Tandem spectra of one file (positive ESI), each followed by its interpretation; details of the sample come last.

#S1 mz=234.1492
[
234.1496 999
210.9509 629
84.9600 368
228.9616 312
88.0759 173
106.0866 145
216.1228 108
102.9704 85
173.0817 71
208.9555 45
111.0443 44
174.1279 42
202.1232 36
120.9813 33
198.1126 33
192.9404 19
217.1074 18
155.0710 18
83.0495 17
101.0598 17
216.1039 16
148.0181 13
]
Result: Likely inorganic or metal-containing ion. Confidence 0.80. RT = 0.7 min

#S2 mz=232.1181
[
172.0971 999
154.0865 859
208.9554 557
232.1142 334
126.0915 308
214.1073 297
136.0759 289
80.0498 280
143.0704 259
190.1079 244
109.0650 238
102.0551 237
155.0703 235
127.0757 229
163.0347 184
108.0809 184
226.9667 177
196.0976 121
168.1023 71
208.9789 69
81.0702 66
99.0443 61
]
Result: By mass alone: 172.0971 C8H14NO3+, 168.1023 C9H14NO2+, 155.0703 C8H11O3+, 154.0865 C8H12NO2+, 143.0704 C7H11O3+, 127.0757 C7H11O2+, 126.0915 C7H12NO+, 109.0650 C7H9O+, 108.0809 C7H10N+, 102.0551 C4H8NO2+, 99.0443 C5H7O2+, 81.0702 C6H9+, 80.0498 C5H6N+. RT = 1.6 min

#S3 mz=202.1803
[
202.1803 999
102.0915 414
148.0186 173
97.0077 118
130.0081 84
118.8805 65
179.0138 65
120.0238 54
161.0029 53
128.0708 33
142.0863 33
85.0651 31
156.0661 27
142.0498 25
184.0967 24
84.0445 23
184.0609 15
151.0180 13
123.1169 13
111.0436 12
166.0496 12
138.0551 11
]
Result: By mass alone: 102.0915 C5H12NO+, 85.0651 C5H9O+. RT = 0.7 min

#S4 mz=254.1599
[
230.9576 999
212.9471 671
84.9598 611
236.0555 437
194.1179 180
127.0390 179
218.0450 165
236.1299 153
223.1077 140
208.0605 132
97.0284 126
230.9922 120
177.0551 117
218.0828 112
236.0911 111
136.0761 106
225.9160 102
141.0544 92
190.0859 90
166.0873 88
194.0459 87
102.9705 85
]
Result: Not annotated. RT = 0.9 min

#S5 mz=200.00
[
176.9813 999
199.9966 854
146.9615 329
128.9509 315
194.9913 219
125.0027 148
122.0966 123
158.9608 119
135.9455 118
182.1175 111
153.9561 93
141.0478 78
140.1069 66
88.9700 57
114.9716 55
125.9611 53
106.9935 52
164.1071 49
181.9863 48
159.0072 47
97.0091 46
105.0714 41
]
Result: Likely inorganic or metal-containing ion. Confidence 0.80. RT = 1.1 min

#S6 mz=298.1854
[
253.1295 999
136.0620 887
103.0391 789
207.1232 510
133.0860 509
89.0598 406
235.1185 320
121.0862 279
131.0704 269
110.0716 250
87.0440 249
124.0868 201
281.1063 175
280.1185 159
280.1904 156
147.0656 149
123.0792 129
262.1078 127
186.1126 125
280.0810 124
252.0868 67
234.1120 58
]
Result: By mass alone: 133.0860 C6H13O3+, 124.0868 C6H10N3+, 121.0862 C5H13O3+, 89.0598 C4H9O2+, 87.0440 C4H7O2+. RT = 2.5 min

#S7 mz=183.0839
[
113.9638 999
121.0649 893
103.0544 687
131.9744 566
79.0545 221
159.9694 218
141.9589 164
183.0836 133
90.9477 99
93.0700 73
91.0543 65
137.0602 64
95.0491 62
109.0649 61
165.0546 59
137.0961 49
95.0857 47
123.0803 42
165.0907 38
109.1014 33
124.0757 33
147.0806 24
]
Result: By mass alone: 121.0649 C8H9O+, 109.0649 C7H9O+, 95.0491 C6H7O+, 93.0700 C7H9+, 91.0543 C7H7+, 79.0545 C6H7+. RT = 1.7 min

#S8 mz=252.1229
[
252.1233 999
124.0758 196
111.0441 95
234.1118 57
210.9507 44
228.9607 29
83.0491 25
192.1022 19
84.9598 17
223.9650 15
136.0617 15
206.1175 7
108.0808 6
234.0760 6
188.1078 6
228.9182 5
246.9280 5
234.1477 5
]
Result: By mass alone: 136.0617 C5H6N5+, 124.0758 C7H10NO+, 111.0441 C6H7O2+, 83.0491 C5H7O+. RT = 1.1 min

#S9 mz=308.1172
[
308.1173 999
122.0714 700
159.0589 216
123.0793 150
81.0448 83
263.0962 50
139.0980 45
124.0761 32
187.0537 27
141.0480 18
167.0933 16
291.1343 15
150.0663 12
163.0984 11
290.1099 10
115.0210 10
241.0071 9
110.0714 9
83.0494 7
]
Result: By mass alone: 139.0980 C6H11N4+, 122.0714 C6H8N3+, 81.0448 C4H5N2+. RT = 1.7 min

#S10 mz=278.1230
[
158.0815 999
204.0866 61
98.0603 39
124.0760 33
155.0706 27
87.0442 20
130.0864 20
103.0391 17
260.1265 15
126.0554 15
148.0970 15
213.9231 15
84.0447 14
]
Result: By mass alone: 158.0815 C7H12NO3+. RT = 2.5 min

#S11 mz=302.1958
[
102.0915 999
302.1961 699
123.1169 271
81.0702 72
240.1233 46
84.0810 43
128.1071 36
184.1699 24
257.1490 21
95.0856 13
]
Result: By mass alone: 123.1169 C9H15+, 102.0915 C5H12NO+, 81.0702 C6H9+. RT = 2.2 min

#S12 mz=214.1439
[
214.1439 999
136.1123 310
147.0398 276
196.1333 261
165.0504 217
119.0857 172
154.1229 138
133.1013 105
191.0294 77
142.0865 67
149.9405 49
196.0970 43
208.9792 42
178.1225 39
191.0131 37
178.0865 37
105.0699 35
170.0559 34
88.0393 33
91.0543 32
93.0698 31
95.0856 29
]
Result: By mass alone: 154.1229 C9H16NO+, 142.0865 C7H12NO2+, 136.1123 C9H14N+, 95.0856 C7H11+, 93.0698 C7H9+, 88.0393 C3H6NO2+. RT = 2.2 min

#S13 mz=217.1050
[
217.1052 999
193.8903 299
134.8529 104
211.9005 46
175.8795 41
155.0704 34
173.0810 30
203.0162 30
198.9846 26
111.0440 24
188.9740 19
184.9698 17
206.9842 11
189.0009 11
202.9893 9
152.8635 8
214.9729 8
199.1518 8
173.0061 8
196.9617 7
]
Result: By mass alone: 173.0810 C8H13O4+, 111.0440 C6H7O2+. RT = 0.7 min

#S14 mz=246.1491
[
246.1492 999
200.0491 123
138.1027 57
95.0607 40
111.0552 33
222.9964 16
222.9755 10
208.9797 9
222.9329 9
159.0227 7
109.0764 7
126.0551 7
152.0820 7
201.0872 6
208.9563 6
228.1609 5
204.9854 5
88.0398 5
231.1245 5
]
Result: By mass alone: 138.1027 C7H12N3+, 126.0551 C6H8NO2+, 109.0764 C6H9N2+, 95.0607 C5H7N2+. RT = 0.7 min

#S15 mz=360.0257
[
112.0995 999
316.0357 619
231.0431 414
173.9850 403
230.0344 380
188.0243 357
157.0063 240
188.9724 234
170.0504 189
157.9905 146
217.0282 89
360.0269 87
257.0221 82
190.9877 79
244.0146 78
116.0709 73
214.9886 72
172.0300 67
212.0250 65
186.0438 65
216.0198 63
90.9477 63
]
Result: Probably not a sample metabolite as such: iron adduct ion, FeC11H16N2O8+. Confidence 0.77. RT = 0.9 min

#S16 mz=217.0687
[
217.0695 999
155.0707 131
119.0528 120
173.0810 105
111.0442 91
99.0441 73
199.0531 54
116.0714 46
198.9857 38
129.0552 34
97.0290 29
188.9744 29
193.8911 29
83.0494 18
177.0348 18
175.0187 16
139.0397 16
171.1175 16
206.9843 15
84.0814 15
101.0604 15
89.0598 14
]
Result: By mass alone: 99.0441 C5H7O2+, 89.0598 C4H9O2+. RT = 0.8 min

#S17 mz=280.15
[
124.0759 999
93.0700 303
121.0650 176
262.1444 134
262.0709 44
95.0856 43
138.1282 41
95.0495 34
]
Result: By mass alone: 121.0650 C8H9O+. RT = 0.7 min

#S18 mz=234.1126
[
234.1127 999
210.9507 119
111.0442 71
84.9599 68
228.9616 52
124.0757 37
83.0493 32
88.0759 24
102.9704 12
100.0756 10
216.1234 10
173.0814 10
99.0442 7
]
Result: By mass alone: 124.0757 C7H10NO+, 111.0442 C6H7O2+, 100.0756 C5H10NO+, 99.0442 C5H7O2+, 88.0759 C4H10NO+, 83.0493 C5H7O+. RT = 1.3 min

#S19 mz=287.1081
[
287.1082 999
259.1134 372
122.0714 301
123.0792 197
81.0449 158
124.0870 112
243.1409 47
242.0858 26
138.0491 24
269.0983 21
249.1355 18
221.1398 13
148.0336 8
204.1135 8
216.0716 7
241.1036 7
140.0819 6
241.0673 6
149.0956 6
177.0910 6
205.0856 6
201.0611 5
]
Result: By mass alone: 122.0714 C6H8N3+, 81.0449 C4H5N2+. RT = 2.1 min

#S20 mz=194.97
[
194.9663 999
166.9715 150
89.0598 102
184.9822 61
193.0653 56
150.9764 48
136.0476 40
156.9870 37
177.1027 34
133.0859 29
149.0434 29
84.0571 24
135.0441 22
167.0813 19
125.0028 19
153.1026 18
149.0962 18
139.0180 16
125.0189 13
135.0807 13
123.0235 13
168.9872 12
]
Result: No confident match or formula. RT = 1.0 min

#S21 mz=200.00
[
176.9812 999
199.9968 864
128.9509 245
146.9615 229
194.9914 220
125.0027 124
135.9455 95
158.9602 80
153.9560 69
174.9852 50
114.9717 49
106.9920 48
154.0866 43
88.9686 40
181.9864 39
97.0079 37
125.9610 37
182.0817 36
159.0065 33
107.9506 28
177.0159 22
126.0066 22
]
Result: Likely inorganic or metal-containing ion. Confidence 0.80. RT = 1.8 min

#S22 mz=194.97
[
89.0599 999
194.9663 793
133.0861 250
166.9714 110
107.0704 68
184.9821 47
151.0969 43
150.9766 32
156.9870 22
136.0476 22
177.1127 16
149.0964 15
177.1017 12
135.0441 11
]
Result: Not annotated. RT = 1.7 min

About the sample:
MS platform: Q-Exactive
Extract: unfiltered
Material: culture dissolved organic matter
Run type: medium control
Project: Pseudonitzschia Metabolomes
Tags: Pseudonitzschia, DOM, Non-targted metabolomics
